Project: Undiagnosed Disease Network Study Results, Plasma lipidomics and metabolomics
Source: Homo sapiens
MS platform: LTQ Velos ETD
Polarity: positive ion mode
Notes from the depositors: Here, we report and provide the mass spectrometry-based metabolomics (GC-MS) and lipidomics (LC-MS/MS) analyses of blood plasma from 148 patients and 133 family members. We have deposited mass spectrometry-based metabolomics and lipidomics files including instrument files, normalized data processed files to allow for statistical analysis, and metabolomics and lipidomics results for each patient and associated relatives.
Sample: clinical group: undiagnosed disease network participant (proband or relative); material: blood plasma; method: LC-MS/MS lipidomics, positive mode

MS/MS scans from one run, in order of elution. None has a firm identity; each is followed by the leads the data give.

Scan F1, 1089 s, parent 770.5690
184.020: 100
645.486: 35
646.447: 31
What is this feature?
Composition C43H81NO8P+; not identified further. A better scan would help confirm this.

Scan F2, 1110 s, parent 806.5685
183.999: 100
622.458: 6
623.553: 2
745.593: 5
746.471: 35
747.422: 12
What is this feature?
Ion formula probably C46H81NO8P+. A better scan would help confirm this.

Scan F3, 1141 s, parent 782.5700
184.066: 35
597.519: 3
598.509: 18
599.487: 6
721.687: 14
722.525: 100 = C42H75O7P+•
723.461: 28
Best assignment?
Ion formula probably C44H81NO8P+. Likely class: Glycerophospholipids. A better scan would help confirm this. Confidence 0.89.

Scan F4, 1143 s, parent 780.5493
146.982: 91 = C2H5NaO4P+
184.074: 6
465.238: 6 = C23H39NaO6P+
575.504: 49 = C37H67O4+
597.486: 100
721.479: 30 = C39H71NaO8P+
780.552: 11 = precursor
What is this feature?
C42H80NNaO8P+; most likely C42H80NO8P as [M+Na]+. No structure assigned. Likely class: Glycerophospholipids. Confidence 0.83.

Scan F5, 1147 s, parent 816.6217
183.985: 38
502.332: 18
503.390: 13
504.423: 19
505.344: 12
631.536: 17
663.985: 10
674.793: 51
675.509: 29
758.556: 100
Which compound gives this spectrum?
Ion formula probably C44H87N3O8P+. Another ion of the same compound would help confirm this.

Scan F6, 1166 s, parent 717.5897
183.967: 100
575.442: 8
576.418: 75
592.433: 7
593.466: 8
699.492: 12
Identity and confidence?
Ion formula probably C40H82N2O6P+. A better scan would help confirm this.

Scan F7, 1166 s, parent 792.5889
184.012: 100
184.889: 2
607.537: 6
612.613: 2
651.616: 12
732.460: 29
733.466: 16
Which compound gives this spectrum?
Ion formula probably C46H83NO7P+. A better scan would help confirm this. Confidence 0.85.

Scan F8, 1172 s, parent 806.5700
146.982: 48 = C2H5NaO4P+
184.074: 16
491.254: 3
601.520: 27 = C39H69O4+
623.502: 100
747.494: 48 = C41H73NaO8P+
806.568: 24 = precursor
What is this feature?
Likely the lipid PC 36:3 (C44H82NO8P, [M+Na]+). Confidence 0.84.

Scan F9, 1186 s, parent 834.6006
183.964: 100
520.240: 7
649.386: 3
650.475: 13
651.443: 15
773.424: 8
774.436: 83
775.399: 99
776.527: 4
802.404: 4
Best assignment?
Ion formula probably C48H85NO8P+. A better scan would help confirm this. Some main peaks are unassigned, so the spectrum may be mixed.

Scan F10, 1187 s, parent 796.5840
184.015: 100 = C7H7NO3P+
184.907: 3
526.312: 2
655.435: 8 = C36H64O8P+
673.490: 3
736.474: 11
737.516: 9
753.430: 22
Identity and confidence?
C45H83NO8P+; most likely C45H82NO8P as [M+H]+. No structure assigned. A better scan would help confirm this. Confidence 0.74.

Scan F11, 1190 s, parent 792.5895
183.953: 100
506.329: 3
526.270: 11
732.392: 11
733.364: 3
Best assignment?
Ion formula probably C46H83NO7P+. A better scan would help confirm this. Some main peaks are unassigned, so the spectrum may be mixed.

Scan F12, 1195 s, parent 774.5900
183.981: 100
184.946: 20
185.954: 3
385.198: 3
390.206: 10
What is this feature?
Ion formula probably C46H80NO8+. A better scan would help confirm this. Some main peaks are unassigned, so the spectrum may be mixed.

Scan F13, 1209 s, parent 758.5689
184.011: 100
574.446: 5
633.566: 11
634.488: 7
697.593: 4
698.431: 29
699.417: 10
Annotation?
Ion formula probably C42H81NO8P+. A better scan would help confirm this.

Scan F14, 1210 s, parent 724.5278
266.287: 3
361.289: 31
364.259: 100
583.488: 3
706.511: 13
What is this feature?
Ion formula probably C41H75NO7P+.

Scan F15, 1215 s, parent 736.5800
125.000: 3
184.074: 100 = C5H15NO4P+
185.077: 25
186.078: 10
Which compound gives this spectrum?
A weak lead: PC O-32:0;O, C40H82NO8P, [M+H]+. Confidence 0.83.

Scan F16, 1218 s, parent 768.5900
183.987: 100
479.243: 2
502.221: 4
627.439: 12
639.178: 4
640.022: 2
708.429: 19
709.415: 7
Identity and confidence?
Ion formula probably C44H83NO7P+. A better scan would help confirm this.

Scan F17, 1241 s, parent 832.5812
146.982: 44 = C2H5NaO4P+
341.306: 9 = C21H41O3+
489.238: 5 = C25H39NaO6P+
627.536: 16 = C41H71O4+
649.518: 100
773.510: 14 = C43H75NaO8P+
832.583: 3 = precursor
What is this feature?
A weak lead: PC 38:4, C46H84NO8P, [M+Na]+. Confidence 0.50.

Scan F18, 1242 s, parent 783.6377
184.014: 100
599.445: 9 = C34H64O6P+
600.447: 6
723.408: 50
724.420: 32
765.532: 15
Best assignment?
Likely the lipid SM 40:3;O2 (C45H87N2O6P, [M+H]+). A better scan would help confirm this. Confidence 0.80.

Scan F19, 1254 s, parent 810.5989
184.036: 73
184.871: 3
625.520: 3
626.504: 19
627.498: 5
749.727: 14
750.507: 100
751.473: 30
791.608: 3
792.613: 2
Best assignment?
Ion formula probably C46H85NO8P+. A better scan would help confirm this. Some main peaks are unassigned, so the spectrum may be mixed.

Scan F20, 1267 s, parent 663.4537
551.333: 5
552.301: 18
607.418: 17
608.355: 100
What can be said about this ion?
Composition C42H64O4P+; not identified further. A better scan would help confirm this. Some main peaks are unassigned, so the spectrum may be mixed.

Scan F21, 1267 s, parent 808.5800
146.982: 57 = C2H5NaO4P+
184.074: 22
465.238: 3
603.535: 30
625.517: 100
626.524: 3
749.510: 67 = C41H75NaO8P+
750.518: 2
808.584: 43 = precursor
Identity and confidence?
Composition C44H84NNaO8P+; not identified further. Likely class: Glycerophospholipids. Confidence 0.95.

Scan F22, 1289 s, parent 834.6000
146.982: 38 = C2H5NaO4P+
184.074: 16
491.253: 3
629.551: 23
651.532: 100
775.525: 58 = C43H77NaO8P+
834.600: 34 = precursor
What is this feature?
Ion formula probably C46H86NNaO8P+. Likely class: Glycerophospholipids. Confidence 0.59.

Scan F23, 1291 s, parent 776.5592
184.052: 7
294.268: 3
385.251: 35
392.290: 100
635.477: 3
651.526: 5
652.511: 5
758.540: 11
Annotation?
Composition C45H79NO7P+; not identified further. A better scan would help confirm this.

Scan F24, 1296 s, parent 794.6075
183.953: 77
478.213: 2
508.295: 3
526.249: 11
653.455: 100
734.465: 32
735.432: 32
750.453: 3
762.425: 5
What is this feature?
Ion formula probably C46H85NO7P+. A better scan would help confirm this. Some main peaks are unassigned, so the spectrum may be mixed.

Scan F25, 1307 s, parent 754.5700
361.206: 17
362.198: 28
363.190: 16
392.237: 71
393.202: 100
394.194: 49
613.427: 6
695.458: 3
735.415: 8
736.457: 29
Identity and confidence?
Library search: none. Tentative formulas, best first: C41H82NNaO7P+, score 0.44.

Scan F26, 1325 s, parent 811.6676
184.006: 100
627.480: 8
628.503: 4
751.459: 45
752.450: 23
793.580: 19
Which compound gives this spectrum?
Ion formula probably C47H92N2O6P+. A better scan would help confirm this.

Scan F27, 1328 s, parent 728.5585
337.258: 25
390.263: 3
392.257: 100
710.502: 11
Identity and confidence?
Likely the lipid PE 36:1 (C41H80NO8P, [M+H-H2O]+). A better scan would help confirm this. Confidence 0.76.

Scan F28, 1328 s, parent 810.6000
146.982: 76 = C2H5NaO4P+
184.073: 41
467.253: 4
605.551: 42
625.574: 5
626.577: 14
627.532: 100 = C39H72NaO4+
750.572: 18
751.524: 74 = C41H77NaO8P+
810.599: 56 = precursor
What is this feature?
Ion formula probably C44H86NNaO8P+. A better scan would help confirm this. Confidence 0.80.

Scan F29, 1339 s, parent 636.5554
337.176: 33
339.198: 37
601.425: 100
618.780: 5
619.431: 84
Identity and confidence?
Composition C39H74NO5+; not identified further. A better scan would help confirm this. Some main peaks are unassigned, so the spectrum may be mixed.

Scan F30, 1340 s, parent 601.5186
95.085: 17 = C7H11+
97.101: 6 = C7H13+
109.101: 14 = C8H13+
121.101: 10 = C9H13+
123.117: 9 = C9H15+
135.117: 9 = C10H15+
263.237: 13 = C18H31O+
527.483: 10 = C36H63O2+
545.494: 16 = C36H65O3+
601.519: 100 = precursor
Best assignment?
Ion formula probably C39H69O4+. Confidence 0.85.

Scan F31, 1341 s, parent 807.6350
146.982: 12 = C2H5NaO4P+
584.578: 3
602.588: 3
624.569: 100
625.574: 5
748.562: 32 = C42H80NNaO6P+
807.637: 3 = precursor
Annotation?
A weak lead: SM 40:2;O2, C45H89N2O6P, [M+Na]+. Confidence 0.51.

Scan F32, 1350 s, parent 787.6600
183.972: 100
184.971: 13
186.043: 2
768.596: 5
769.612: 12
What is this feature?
Ion formula probably C45H90N2O6P+. The selected precursor is its M+2 isotope peak.

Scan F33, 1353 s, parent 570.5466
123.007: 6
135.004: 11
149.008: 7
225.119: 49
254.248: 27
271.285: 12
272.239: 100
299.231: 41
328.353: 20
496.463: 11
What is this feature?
Ion formula probably C35H72NO4+.

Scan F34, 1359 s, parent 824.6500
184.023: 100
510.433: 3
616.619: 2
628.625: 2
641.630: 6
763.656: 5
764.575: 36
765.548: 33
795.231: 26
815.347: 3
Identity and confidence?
Ion formula probably C48H91NO7P+. A better scan would help confirm this.
